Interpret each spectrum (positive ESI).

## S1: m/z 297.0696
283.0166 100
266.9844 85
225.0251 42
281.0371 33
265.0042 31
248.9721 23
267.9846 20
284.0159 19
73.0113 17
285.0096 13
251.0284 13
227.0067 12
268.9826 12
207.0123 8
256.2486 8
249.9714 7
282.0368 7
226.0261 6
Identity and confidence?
Likely metal adduct ion. Retention time: 5.8 min.

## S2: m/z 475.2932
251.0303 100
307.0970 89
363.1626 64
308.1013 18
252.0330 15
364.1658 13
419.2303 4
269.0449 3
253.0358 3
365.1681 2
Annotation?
Best ion formula, uncertain: C26H35N8O+. This ion alone may not settle the call. Much of the strong signal is not assigned to this ion. Retention time: 5.9 min.

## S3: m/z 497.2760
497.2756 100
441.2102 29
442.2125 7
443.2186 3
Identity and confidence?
Best ion formula, uncertain: C27H37N4O5+. This scan alone may not settle the call. Retention time: 5.9 min.

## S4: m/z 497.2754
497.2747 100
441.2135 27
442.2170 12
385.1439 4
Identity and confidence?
Best ion formula, uncertain: C27H37N4O5+. This scan alone may not settle the call. Retention time: 5.9 min.

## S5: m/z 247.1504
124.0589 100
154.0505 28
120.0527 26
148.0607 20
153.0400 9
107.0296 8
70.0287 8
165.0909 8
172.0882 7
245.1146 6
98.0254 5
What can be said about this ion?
No formula scored well. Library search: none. Retention time: 5.9 min.

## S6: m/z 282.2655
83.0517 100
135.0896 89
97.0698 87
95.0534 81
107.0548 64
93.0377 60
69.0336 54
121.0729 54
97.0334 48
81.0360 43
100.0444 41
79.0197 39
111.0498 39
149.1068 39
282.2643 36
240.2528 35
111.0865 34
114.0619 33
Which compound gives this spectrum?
Small ions: 69.0336 C4H5O+. No formula scored well. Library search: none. Retention time: 6.0 min.

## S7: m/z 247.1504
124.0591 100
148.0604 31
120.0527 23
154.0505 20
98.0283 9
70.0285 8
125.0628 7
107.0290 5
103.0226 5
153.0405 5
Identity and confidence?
No formula scored well. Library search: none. Retention time: 6.1 min.

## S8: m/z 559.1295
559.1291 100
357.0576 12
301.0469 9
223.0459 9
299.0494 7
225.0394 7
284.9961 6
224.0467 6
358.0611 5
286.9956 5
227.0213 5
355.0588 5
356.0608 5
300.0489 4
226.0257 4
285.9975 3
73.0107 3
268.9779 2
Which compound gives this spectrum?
Best ion formula, uncertain: C26H25ClN6NaO3S+. This scan alone may not settle the call. Retention time: 6.2 min.
Candidates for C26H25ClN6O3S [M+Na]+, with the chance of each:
- 8% N#CCCN(C1CCCC1)S(=O)(=O)c1ccc(Nc2ncc3c(n2)-c2ccc(Cl)cc2NC(=O)C3)cc1
- 3% [C-]#[N+]CCN(C1CCCC1)S(=O)(=O)c1ccc(Nc2ncc3c(n2)-c2ccc(Cl)cc2NC(=O)C3)cc1
- 89% none of these

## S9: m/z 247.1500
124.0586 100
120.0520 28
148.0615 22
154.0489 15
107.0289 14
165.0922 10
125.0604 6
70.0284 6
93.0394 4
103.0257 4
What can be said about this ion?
No formula scored well. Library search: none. Retention time: 6.2 min.

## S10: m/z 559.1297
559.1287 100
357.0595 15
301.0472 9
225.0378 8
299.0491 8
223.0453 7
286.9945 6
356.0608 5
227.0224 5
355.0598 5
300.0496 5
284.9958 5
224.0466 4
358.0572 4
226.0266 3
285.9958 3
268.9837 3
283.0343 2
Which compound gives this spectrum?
Best ion formula, uncertain: C26H25ClN6NaO3S+. This scan alone may not settle the call. Retention time: 6.2 min.
Candidates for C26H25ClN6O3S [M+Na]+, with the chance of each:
- 8% N#CCCN(C1CCCC1)S(=O)(=O)c1ccc(Nc2ncc3c(n2)-c2ccc(Cl)cc2NC(=O)C3)cc1
- 3% [C-]#[N+]CCN(C1CCCC1)S(=O)(=O)c1ccc(Nc2ncc3c(n2)-c2ccc(Cl)cc2NC(=O)C3)cc1
- 89% none of these

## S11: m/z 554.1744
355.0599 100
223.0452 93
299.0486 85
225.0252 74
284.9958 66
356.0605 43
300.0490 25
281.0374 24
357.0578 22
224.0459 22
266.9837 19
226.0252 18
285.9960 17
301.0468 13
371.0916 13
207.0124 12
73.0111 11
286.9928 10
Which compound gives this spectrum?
Best ion formula, uncertain: C26H29ClN7O3S+. This ion alone may not settle the call. Retention time: 6.2 min.

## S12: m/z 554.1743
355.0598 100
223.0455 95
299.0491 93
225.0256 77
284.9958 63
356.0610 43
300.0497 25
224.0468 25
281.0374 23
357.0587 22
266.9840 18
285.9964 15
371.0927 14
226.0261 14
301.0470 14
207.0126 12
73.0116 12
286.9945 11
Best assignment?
Best ion formula, uncertain: C26H29ClN7O3S+. This ion alone may not settle the call. Retention time: 6.2 min.

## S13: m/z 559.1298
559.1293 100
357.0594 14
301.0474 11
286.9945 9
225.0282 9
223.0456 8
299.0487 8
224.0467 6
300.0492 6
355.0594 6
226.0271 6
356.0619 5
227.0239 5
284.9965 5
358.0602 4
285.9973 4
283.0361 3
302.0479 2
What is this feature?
Best ion formula, uncertain: C26H25ClN6NaO3S+. This scan alone may not settle the call. Retention time: 6.2 min.
Candidates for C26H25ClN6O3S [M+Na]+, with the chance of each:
- 8% N#CCCN(C1CCCC1)S(=O)(=O)c1ccc(Nc2ncc3c(n2)-c2ccc(Cl)cc2NC(=O)C3)cc1
- 3% [C-]#[N+]CCN(C1CCCC1)S(=O)(=O)c1ccc(Nc2ncc3c(n2)-c2ccc(Cl)cc2NC(=O)C3)cc1
- 89% none of these

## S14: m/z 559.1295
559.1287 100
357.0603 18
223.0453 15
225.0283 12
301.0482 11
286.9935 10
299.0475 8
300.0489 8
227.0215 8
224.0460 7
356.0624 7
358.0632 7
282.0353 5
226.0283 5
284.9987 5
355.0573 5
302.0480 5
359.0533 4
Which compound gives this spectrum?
Best ion formula, uncertain: C26H25ClN6NaO3S+. This scan alone may not settle the call. Retention time: 6.3 min.
Candidates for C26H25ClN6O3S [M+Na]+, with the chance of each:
- 8% N#CCCN(C1CCCC1)S(=O)(=O)c1ccc(Nc2ncc3c(n2)-c2ccc(Cl)cc2NC(=O)C3)cc1
- 3% [C-]#[N+]CCN(C1CCCC1)S(=O)(=O)c1ccc(Nc2ncc3c(n2)-c2ccc(Cl)cc2NC(=O)C3)cc1
- 89% none of these

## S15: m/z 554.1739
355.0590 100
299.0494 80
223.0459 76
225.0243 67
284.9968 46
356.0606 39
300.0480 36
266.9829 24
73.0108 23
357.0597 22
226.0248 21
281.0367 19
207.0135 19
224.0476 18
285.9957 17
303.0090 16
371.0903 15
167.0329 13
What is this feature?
Best ion formula, uncertain: C26H29ClN7O3S+. This ion alone may not settle the call. Retention time: 6.3 min.

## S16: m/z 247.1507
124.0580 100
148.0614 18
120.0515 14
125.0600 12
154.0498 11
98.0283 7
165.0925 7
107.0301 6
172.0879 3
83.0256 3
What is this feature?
No formula scored well. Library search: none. Retention time: 6.3 min.

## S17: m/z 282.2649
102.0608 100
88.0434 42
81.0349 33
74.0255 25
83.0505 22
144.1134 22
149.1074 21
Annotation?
No formula scored well. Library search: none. Retention time: 6.3 min.

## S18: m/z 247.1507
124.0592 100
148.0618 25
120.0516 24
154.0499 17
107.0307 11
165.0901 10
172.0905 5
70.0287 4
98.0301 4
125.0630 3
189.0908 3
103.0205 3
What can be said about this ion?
No formula scored well. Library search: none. Retention time: 6.4 min.

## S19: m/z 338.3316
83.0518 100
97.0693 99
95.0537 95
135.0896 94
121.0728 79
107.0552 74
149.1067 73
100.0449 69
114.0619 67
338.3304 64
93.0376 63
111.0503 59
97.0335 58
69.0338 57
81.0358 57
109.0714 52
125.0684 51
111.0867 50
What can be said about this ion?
Small ions: 69.0338 C4H5O+. No formula scored well. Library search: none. Retention time: 6.8 min.

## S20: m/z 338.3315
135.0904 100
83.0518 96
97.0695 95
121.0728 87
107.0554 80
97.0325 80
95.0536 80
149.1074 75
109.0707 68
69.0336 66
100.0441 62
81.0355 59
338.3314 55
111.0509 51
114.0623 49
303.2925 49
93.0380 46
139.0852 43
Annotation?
Small ions: 69.0336 C4H5O+. No formula scored well. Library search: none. Retention time: 6.8 min.

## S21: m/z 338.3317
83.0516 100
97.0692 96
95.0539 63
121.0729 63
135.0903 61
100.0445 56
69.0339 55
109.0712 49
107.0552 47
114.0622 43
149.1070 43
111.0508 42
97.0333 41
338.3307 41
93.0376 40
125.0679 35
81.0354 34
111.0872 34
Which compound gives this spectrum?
Small ions: 69.0339 C4H5O+. No formula scored well. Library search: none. Retention time: 6.8 min.

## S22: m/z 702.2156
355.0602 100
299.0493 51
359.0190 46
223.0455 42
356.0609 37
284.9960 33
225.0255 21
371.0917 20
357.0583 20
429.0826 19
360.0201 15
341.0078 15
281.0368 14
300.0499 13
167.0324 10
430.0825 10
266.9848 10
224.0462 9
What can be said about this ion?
Tentative formulas, best first: C32H36N3O15+ (score 0.32, explains 95%). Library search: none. Retention time: 6.9 min.

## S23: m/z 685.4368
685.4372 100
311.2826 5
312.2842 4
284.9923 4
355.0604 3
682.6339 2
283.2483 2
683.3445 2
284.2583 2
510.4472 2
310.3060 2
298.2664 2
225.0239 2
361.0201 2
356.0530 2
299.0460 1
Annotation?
Best ion formula, uncertain: C37H67O7P2+. This scan alone may not settle the call. Retention time: 7.2 min.

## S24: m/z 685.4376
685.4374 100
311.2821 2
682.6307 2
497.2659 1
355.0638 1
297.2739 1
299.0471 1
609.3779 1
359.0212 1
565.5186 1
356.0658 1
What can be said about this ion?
Best ion formula, uncertain: C37H67O7P2+. This scan alone may not settle the call. Retention time: 7.3 min.

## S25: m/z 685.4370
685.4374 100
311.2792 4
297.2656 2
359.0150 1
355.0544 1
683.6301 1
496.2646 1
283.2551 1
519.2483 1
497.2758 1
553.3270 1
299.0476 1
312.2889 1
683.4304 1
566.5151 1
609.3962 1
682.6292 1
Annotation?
Best ion formula, uncertain: C37H67O7P2+. This scan alone may not settle the call. Retention time: 7.3 min.

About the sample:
Acquired on: impact HD
Run type: pooled QC
Dataset: Human Skin Microbiome Isolates
Tags: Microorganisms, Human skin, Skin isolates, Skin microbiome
